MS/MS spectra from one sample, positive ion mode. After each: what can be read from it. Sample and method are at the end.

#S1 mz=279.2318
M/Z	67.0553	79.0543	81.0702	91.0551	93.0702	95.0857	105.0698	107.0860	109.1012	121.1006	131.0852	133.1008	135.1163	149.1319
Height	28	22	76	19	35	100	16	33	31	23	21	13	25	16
annotation	-	C6H7+	C6H9+	C7H7+	C7H9+	C7H11+	C8H9+	C8H11+	C8H13+	C9H13+	C10H11+	C10H13+	C10H15+	C11H17+
Result: Probably FA 18:3, C18H30O2, as [M+H]+. tR 7.2 min.

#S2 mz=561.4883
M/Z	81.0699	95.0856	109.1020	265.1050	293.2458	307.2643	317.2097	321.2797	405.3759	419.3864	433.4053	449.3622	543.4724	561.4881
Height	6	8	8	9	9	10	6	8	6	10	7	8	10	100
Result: Composition C36H65O4+; not identified further. tR 7.3 min.

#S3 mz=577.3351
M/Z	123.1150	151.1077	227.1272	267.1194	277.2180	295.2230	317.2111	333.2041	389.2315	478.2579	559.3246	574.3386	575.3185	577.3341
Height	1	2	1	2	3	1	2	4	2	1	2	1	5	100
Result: Tentative composition C30H50NaO9+. tR 7.4 min.

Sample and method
Source given for the study: food metagenome
MS platform: maXis
Extract: ethanol-water (19:1)
Setting: solid material, frozen
Material: Grain_mixtures_zoo_foods_soy_base
Method: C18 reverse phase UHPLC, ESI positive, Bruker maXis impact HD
Food category: food_source_complex
Title: GFOP - Food - Beverage - Data set 1
